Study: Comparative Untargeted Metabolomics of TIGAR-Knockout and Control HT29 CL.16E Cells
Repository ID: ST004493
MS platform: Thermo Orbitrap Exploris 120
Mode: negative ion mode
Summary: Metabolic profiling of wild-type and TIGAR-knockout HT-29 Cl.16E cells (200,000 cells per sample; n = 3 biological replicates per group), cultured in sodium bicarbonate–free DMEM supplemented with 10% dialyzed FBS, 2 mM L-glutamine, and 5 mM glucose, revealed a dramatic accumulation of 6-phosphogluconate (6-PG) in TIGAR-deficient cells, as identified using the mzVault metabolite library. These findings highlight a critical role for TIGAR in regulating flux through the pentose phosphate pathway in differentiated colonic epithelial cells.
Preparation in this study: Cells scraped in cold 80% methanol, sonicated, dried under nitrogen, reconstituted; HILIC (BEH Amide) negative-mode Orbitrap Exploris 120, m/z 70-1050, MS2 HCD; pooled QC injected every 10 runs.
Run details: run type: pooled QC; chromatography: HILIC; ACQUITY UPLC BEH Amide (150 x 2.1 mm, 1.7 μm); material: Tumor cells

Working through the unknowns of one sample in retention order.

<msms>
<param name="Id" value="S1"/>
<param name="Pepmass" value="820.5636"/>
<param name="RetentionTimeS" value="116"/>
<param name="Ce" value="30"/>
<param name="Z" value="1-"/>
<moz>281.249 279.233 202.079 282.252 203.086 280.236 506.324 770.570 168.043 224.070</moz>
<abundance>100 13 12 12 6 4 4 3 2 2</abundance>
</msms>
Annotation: Ion formula probably C44H84ClNO8P-.

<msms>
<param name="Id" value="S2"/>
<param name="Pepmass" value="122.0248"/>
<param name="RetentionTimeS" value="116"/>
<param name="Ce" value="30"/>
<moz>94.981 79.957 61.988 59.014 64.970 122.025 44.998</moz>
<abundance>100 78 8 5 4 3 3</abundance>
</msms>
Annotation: Ion formula probably C6H4NO2-. Much of the strong signal is not assigned to this ion.

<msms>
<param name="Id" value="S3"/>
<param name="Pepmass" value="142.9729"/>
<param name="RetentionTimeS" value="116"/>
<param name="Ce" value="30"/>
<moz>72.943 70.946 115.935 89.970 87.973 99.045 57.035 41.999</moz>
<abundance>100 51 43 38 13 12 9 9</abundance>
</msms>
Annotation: Reads as inorganic or metal-containing ion.

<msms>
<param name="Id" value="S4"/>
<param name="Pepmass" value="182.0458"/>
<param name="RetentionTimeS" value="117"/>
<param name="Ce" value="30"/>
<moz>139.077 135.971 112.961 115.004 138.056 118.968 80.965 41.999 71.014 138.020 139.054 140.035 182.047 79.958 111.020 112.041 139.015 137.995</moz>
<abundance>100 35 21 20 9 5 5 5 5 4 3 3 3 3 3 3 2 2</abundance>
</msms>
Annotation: Ion formula probably C8H8NO4-. Much of the strong signal is not assigned to this ion.

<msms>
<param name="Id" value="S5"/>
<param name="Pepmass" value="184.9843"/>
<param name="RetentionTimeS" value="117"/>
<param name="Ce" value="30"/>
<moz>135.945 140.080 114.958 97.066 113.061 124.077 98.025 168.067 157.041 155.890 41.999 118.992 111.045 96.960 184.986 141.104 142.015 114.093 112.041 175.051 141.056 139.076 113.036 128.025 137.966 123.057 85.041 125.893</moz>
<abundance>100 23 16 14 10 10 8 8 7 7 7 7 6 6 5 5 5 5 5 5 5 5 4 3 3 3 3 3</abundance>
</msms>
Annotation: No annotation. The spectrum may be mixed.

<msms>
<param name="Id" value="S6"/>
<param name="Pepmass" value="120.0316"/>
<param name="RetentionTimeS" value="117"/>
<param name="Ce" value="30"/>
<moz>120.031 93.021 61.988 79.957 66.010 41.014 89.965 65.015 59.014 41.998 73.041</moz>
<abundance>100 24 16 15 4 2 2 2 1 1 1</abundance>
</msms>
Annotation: Losses from the precursor: HCN to 93.021. Ion formula probably C4H2N5-. The spectrum may be mixed.

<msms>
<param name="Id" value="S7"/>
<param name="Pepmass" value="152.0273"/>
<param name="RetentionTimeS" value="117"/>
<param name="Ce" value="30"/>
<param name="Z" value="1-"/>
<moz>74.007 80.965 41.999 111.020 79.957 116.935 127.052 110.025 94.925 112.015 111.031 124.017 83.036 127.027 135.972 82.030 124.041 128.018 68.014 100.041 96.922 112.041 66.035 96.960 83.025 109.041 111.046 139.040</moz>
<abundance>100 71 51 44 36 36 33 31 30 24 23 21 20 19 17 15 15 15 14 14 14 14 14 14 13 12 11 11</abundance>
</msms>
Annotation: Reads as inorganic or metal-containing ion. This scan alone may not settle the call. The spectrum may be mixed.

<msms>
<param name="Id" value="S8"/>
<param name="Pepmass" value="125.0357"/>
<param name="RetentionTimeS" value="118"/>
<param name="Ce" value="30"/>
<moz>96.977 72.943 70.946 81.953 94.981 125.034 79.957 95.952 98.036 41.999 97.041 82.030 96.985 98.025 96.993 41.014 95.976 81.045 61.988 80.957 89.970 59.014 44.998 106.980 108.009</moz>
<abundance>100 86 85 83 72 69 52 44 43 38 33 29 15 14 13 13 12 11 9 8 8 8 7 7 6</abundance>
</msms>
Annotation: Losses from the precursor: CO to 97.041. Ion formula probably C5H5N2O2-. The spectrum may be mixed.

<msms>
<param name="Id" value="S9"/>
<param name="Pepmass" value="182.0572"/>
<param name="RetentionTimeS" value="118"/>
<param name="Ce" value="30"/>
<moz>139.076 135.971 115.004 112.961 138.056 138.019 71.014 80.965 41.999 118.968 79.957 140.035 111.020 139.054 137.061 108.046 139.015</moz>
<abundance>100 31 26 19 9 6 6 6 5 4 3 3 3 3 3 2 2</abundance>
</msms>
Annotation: Ion formula probably C7H8N3O3-. Another ion of the same compound would help confirm this. Much of the strong signal is not assigned to this ion.

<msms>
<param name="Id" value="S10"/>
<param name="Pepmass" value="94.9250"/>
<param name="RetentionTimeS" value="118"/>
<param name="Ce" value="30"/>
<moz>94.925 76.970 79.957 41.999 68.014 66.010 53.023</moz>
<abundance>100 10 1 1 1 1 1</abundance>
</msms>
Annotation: Reads as inorganic or metal-containing ion.

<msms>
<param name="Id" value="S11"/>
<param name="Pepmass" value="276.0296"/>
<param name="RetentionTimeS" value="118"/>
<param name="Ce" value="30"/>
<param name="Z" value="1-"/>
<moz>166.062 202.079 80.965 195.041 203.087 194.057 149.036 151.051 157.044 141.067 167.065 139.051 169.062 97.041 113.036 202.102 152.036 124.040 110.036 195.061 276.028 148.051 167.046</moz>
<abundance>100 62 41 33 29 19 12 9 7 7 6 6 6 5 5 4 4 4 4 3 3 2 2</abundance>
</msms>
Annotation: Ion formula probably C8H10N3O6S-.

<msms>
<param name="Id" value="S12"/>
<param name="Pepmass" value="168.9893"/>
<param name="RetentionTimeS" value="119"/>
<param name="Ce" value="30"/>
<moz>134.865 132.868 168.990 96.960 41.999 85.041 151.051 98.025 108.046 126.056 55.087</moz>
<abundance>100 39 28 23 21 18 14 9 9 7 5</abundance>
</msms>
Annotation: Unassigned.

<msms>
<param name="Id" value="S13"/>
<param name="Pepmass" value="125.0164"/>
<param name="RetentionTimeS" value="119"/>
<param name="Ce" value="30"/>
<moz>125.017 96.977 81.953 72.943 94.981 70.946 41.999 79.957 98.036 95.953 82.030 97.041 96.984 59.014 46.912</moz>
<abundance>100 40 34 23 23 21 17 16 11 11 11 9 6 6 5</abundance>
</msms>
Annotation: Reads as inorganic or metal-containing ion.

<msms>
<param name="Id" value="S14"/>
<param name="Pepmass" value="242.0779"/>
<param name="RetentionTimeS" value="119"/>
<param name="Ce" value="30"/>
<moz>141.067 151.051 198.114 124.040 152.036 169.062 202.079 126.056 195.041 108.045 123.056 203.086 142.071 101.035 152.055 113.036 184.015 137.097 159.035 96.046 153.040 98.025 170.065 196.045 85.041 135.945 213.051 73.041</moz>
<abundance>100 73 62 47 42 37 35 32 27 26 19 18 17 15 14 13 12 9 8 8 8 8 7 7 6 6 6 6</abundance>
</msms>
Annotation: Ion formula probably C9H12N3O5-. The spectrum may be mixed.

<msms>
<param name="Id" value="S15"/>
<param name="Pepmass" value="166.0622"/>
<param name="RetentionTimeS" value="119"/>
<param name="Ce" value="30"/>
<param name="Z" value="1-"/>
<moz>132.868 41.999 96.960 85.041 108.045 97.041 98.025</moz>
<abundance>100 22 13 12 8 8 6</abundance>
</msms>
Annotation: The ion is C7H8N3O2-. This scan alone may not settle the call. Much of the strong signal is not assigned to this ion.

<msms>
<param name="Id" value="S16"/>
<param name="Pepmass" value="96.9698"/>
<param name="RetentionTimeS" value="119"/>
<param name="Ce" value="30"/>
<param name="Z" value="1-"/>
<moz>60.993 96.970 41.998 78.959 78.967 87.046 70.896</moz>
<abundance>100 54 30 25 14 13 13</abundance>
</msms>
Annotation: Losses from the precursor: H2O to 78.959, HCl to 60.993. Likely formula CH3ClO3 ([M-H]-, ion CH2ClO3-). Class: Carboxylic acids and derivatives.
Structure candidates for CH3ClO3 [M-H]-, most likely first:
  chloromethanetriol, OC(O)(O)Cl: 28%
  dihydroxymethyl hypochlorite, OC(O)OCl: 7%
  OOC(O)Cl (in silico): 6%
  not listed: 59%

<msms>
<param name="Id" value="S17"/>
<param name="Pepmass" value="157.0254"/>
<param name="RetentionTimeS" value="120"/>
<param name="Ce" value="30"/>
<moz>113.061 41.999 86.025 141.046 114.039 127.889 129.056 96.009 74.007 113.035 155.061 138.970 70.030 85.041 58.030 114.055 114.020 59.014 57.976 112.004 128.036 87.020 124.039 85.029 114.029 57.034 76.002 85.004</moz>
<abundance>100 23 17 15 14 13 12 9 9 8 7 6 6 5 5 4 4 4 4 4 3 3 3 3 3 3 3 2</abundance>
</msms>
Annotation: The ion is C5H5N2O4-.

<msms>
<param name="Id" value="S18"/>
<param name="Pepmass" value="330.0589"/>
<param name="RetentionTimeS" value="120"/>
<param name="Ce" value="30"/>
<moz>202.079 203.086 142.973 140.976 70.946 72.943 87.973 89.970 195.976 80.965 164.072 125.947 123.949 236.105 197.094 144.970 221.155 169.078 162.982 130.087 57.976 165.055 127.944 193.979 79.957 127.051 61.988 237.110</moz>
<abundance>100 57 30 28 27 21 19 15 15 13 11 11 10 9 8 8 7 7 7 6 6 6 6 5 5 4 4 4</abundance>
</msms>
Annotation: Reads as inorganic or metal-containing ion.

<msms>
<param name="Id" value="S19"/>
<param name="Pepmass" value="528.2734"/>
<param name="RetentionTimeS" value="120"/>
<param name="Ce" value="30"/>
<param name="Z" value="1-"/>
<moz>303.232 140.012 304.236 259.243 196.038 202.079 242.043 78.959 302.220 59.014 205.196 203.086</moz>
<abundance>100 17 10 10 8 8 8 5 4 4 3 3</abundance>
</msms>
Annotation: Likely formula C26H44NO8P ([M-H]-, ion C26H43NO8P-).
Structure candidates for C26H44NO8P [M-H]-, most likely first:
  CCCCCC=CCC=CCC=CCC=CCCCC(=O)OC(COC=O)COP(=O)(O)OCCN (in silico): 12%
  CCCCCC=CCC=CCC=CCC=CCCCC(=O)OCC(COP(=O)(O)OCCN)OC=O (in silico): 6%
  not listed: 82%
